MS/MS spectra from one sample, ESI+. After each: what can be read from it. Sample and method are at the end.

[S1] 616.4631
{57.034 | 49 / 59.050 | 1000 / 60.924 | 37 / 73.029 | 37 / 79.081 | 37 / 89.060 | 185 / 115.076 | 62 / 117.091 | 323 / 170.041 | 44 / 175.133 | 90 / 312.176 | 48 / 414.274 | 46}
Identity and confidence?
Likely PPG (10), CC(O)COC(C)COC(C)COC(C)COC(C)COC(C)COC(C)COC(C)COC(C)COC(C)CO (C30H62O11, [M+NH4]+). Likely class: Organooxygen compounds. (p = 0.79). Elutes at 319 s.
Possible structures for C30H62O11 [M+NH4]+ (probability): PPG (10), CC(O)COC(C)COC(C)COC(C)COC(C)COC(C)COC(C)COC(C)COC(C)COC(C)CO (79%) | CC(O)COC(C)COC(C)COC(C)COC(C)COCC(C)OCC(C)OCC(C)OCC(C)OCC(C)O (6%) | not listed (15%)
Fragment ions: m/z 175.133 C9H19O3+ | m/z 117.091 C6H13O2+ | m/z 115.076 C6H11O2+ | m/z 89.060 C4H9O2+ | m/z 59.050 C3H7O+ | m/z 57.034 C3H5O+

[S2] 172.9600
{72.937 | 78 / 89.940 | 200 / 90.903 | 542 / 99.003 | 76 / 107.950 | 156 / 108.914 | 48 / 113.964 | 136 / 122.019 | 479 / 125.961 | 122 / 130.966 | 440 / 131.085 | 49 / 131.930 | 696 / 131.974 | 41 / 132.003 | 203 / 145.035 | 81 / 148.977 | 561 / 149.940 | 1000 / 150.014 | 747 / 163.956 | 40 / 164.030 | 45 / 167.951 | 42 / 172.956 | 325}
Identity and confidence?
Reads as inorganic or metal-containing ion. (p = 0.80). Elutes at 320 s.

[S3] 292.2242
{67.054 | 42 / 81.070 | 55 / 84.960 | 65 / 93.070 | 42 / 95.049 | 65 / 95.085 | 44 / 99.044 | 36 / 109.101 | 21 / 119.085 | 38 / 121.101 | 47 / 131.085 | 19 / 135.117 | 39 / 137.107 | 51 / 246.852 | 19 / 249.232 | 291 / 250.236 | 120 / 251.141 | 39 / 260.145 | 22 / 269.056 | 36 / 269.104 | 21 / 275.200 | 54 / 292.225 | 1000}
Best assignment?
By mass alone: 109.101 C8H13+, 99.044 C5H7O2+, 95.085 C7H11+, 81.070 C6H9+, 67.054 C5H7+. No confident formula. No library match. Elutes at 321 s.

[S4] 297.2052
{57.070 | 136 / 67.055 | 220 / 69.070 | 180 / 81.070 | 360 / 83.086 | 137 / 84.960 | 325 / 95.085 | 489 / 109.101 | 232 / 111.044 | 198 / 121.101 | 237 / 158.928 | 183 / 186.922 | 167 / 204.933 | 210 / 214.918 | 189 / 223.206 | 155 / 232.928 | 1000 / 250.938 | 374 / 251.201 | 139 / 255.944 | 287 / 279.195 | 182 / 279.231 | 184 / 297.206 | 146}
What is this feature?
Ion formula C17H29O4+; adduct and structure open. Another ion of the same compound would help confirm this. (p = 0.92). Elutes at 321 s.
Fragment ions: m/z 297.206 C17H29O4+ precursor | m/z 279.195 C17H27O3+ (H2O lost) | m/z 251.201 C16H27O2+ (CH2O2 lost) | m/z 223.206 C15H27O+ (C2H2O3 lost) | m/z 121.101 C9H13+ | m/z 111.044 C6H7O2+ | m/z 109.101 C8H13+ | m/z 95.085 C7H11+ | m/z 83.086 C6H11+ | m/z 81.070 C6H9+ | m/z 69.070 C5H9+ | m/z 67.055 C5H7+ | m/z 57.070 C4H9+

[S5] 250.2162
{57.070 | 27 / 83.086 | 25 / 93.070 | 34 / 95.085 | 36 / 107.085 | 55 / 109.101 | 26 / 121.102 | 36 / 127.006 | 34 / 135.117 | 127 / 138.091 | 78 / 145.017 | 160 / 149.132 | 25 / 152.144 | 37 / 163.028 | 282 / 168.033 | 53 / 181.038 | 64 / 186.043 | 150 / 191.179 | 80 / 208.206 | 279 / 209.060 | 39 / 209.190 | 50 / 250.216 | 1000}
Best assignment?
Ion formula probably C16H28NO+. Another ion of the same compound would help confirm this. (p = 0.88). Elutes at 322 s.
Fragment ions: m/z 250.216 C16H28NO+ precursor | m/z 209.190 C14H25O+ (C2H3N lost) | m/z 208.206 C14H26N+ (C2H2O lost) | m/z 191.179 C14H23+ (C2H5NO lost) | m/z 152.144 C10H18N+ (C6H10O lost) | m/z 149.132 C11H17+ | m/z 138.091 C8H12NO+ | m/z 135.117 C10H15+ | m/z 121.102 C9H13+ | m/z 109.101 C8H13+ | m/z 107.085 C8H11+ | m/z 95.085 C7H11+ | m/z 93.070 C7H9+ | m/z 83.086 C6H11+ | m/z 57.070 C4H9+

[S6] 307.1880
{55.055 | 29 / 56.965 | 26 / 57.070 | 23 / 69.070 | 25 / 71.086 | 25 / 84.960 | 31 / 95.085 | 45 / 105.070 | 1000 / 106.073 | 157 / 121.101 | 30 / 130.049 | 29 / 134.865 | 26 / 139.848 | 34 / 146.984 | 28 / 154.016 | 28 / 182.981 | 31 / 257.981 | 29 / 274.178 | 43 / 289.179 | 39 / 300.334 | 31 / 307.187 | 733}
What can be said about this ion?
Ion formula probably C16H28NaO4+. A better scan would help confirm this. (p = 0.69). Elutes at 322 s.
Possible structures for C16H28O4 [M+Na]+ (probability): 4-dodec-1-enoxy-4-oxobutanoic acid, CCCCCCCCCCC=COC(=O)CCC(=O)O (10%) | 1,4-dioxacyclooctadecane-5,18-dione, O=C1CCCCCCCCCCCCC(=O)OCCO1 (3%) | not listed (87%)
Fragment ions: m/z 307.187 C16H28NaO4+ precursor | m/z 105.070 C8H9+ | m/z 95.085 C7H11+

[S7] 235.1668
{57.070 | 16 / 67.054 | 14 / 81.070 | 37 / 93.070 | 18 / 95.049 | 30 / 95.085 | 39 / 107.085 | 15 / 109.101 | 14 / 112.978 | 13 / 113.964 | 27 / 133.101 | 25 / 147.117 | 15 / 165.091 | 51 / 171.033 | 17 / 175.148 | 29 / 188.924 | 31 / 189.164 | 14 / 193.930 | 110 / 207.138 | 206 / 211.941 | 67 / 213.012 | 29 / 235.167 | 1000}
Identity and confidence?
By mass alone: 109.101 C8H13+, 95.085 C7H11+, 81.070 C6H9+, 67.054 C5H7+, 57.070 C4H9+. No confident formula. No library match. Elutes at 323 s.

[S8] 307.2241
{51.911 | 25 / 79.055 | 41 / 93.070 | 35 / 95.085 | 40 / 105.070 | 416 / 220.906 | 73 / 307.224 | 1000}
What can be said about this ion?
Ion formula probably C17H32NaO3+. A better scan would help confirm this. (p = 0.68). Elutes at 323 s.
Fragment ions: m/z 307.224 C17H32NaO3+ precursor | m/z 105.070 C8H9+ | m/z 95.085 C7H11+ | m/z 93.070 C7H9+ | m/z 79.055 C6H7+

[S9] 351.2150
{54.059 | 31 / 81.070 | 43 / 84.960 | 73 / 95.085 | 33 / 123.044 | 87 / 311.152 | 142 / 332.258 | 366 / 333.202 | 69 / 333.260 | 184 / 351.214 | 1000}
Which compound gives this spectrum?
Ion formula probably C18H32NaO5+. A better scan would help confirm this. Elutes at 323 s.

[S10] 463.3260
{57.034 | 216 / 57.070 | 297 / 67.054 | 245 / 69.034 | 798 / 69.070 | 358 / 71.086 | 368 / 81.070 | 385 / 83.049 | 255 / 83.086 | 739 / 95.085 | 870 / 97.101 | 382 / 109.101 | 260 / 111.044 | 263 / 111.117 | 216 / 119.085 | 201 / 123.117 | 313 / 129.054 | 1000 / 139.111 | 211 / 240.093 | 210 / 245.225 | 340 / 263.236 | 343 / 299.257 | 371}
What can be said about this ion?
C24H47O8+; most likely C24H46O8 as [M+H]+. No structure assigned. Likely class: Fatty Acyls. (p = 0.75). Elutes at 325 s.
Possible structures for C24H46O8 [M+H]+ (probability): CCCCCCCCC1OC1CCCCCCCC(=O)OCC(O)C(O)C(O)C(O)CO (9%) | CCCCCCCCC(O)C(O)CCCCCCCC(=O)OCC(O)C1OCC(O)C1O (in silico) (7%) | not listed (84%)
Fragment ions: m/z 299.257 C18H35O3+ | m/z 139.111 C9H15O+ | m/z 129.054 C6H9O3+ | m/z 123.117 C9H15+ | m/z 119.085 C9H11+ | m/z 111.117 C8H15+ | m/z 111.044 C6H7O2+ | m/z 109.101 C8H13+ | m/z 97.101 C7H13+ | m/z 95.085 C7H11+ | m/z 83.086 C6H11+ | m/z 83.049 C5H7O+ | m/z 81.070 C6H9+ | m/z 71.086 C5H11+ | m/z 69.070 C5H9+ | m/z 69.034 C4H5O+ | m/z 67.054 C5H7+ | m/z 57.070 C4H9+ | m/z 57.034 C3H5O+

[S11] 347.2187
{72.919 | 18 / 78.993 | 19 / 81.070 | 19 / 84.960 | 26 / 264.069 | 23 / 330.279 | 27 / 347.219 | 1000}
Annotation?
Ion formula probably C19H32NaO4+. Another ion of the same compound would help confirm this. Elutes at 325 s.

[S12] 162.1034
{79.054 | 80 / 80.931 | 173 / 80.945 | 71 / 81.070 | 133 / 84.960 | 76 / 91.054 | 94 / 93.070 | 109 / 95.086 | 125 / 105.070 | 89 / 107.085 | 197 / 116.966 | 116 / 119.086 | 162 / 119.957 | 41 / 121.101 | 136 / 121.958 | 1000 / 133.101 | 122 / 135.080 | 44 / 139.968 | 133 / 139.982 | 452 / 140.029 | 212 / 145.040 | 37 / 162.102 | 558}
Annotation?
By mass alone: 133.101 C10H13+, 121.101 C9H13+, 119.086 C9H11+, 107.085 C8H11+, 105.070 C8H9+, 95.086 C7H11+, 93.070 C7H9+, 91.054 C7H7+, 81.070 C6H9+, 79.054 C6H7+. No confident formula. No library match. Elutes at 325 s.

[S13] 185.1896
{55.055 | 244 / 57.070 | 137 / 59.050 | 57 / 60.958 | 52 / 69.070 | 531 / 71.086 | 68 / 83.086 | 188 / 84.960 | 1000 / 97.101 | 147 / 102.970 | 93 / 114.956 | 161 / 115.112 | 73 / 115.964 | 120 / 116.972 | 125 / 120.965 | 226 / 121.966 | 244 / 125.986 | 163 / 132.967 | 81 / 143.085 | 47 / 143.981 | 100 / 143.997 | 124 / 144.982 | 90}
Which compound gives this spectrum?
Ion formula probably C12H25O+. Much of the strong signal is not assigned to this ion. Elutes at 325 s.

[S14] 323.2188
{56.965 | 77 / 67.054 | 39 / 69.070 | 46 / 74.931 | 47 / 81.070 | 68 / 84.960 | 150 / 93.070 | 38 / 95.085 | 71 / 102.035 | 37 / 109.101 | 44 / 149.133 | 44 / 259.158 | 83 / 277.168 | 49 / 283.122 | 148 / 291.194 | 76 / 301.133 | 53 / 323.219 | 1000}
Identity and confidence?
Ion formula probably C17H32NaO4+. This spectrum alone may not be enough to confirm it. Elutes at 326 s.

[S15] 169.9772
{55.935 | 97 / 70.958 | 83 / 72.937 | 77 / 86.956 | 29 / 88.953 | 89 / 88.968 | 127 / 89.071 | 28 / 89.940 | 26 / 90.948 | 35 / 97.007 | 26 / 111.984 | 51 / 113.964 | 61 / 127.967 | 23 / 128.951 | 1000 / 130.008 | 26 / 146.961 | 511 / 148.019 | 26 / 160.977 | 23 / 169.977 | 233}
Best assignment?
Reads as inorganic or metal-containing ion. (p = 0.80). Elutes at 326 s.

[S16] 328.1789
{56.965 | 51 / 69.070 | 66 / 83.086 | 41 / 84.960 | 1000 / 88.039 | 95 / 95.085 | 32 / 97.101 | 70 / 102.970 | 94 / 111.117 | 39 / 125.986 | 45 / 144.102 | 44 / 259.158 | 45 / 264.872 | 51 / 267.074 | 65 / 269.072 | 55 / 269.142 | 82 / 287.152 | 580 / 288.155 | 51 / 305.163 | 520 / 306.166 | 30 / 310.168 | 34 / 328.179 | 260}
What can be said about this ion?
By mass alone: 97.101 C7H13+, 88.039 C3H6NO2+, 69.070 C5H9+. No confident formula. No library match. Elutes at 327 s.

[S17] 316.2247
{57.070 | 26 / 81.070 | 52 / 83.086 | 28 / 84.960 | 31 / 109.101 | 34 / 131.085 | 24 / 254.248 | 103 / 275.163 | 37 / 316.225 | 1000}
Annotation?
By mass alone: 109.101 C8H13+, 83.086 C6H11+, 81.070 C6H9+, 57.070 C4H9+. No confident formula. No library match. Elutes at 328 s.

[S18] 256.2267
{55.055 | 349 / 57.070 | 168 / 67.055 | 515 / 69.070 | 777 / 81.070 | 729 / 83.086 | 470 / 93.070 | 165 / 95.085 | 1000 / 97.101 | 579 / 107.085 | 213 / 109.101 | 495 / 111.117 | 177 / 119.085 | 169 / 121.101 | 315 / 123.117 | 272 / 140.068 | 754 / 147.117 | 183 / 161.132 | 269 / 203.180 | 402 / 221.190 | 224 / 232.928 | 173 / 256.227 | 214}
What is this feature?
C15H30NO2+; most likely C15H26O2 as [M+NH4]+. No structure assigned. (p = 0.87). Elutes at 328 s.
Fragment ions: m/z 256.227 C15H30NO2+ precursor | m/z 221.190 C15H25O+ (H2O + NH3 lost) | m/z 203.180 C15H23+ (2 H2O + NH3 lost) | m/z 161.132 C12H17+ (C3H13NO2 lost) | m/z 123.117 C9H15+ | m/z 121.101 C9H13+ | m/z 119.085 C9H11+ | m/z 111.117 C8H15+ | m/z 109.101 C8H13+ | m/z 107.085 C8H11+ | m/z 97.101 C7H13+ | m/z 95.085 C7H11+ | m/z 93.070 C7H9+ | m/z 83.086 C6H11+ | m/z 81.070 C6H9+ | m/z 69.070 C5H9+ | m/z 67.055 C5H7+ | m/z 57.070 C4H9+ | m/z 55.055 C4H7+

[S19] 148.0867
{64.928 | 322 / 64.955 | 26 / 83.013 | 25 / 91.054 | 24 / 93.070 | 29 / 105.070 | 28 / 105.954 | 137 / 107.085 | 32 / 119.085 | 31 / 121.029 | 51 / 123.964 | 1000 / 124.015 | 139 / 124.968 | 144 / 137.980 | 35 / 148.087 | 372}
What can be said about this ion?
Ion formula probably C8H10N3+. This spectrum alone may not be enough to confirm it. Much of the strong signal is not assigned to this ion. Elutes at 328 s.

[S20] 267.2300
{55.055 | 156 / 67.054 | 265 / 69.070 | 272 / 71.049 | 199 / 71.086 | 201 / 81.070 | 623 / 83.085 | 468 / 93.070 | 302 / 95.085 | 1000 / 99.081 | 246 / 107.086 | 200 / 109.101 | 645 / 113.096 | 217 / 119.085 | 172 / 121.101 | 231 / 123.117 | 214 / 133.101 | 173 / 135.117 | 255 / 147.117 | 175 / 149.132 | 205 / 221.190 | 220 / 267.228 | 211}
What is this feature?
By mass alone: 149.132 C11H17+, 135.117 C10H15+, 123.117 C9H15+, 121.101 C9H13+, 113.096 C7H13O+, 109.101 C8H13+, 107.086 C8H11+, 95.085 C7H11+, 93.070 C7H9+, 83.085 C6H11+, 81.070 C6H9+, 71.086 C5H11+, 67.054 C5H7+, 55.055 C4H7+. No confident formula. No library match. Elutes at 328 s.

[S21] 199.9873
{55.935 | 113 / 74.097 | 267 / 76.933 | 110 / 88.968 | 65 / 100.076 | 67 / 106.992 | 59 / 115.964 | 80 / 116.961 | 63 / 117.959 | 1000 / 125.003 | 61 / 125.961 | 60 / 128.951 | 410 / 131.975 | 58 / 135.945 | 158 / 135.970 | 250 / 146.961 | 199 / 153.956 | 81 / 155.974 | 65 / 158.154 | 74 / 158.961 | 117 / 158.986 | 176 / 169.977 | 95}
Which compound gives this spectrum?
Reads as inorganic or metal-containing ion. (p = 0.80). Elutes at 329 s.

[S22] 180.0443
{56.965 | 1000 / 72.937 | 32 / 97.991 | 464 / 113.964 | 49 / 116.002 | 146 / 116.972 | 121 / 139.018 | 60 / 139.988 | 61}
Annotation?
Probably not a sample metabolite as such: calcium adduct ion, CaC6H10N3O+. (p = 0.94). Elutes at 329 s.

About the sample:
Organism or sample type: Mus musculus
Instrument: Q Exactive
Strain: C57BL/6N
Treatment: sleep deprivation
Method: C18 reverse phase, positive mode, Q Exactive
Extract: methanol-water (4:1)
Material: serum
Study: ONR Primary - plasma
Repository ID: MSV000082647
